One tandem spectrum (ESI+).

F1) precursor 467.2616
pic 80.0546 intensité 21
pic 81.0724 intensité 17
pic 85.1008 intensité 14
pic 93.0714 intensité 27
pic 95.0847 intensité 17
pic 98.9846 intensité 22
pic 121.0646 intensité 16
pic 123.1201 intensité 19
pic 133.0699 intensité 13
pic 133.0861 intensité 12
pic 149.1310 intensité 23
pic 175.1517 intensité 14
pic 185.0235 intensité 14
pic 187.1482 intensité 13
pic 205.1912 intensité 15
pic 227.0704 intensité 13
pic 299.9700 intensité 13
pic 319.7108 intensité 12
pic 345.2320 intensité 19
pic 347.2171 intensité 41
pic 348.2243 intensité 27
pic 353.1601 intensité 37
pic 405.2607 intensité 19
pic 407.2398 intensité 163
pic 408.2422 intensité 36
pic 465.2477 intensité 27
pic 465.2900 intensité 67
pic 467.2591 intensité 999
Ion formula probably C23H40NaO8+. Elutes at 4.3 min.

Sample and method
Organism or sample type: Homo sapiens
Acquired on: maXis
Method: maXis QTOF LC-MS
Dataset: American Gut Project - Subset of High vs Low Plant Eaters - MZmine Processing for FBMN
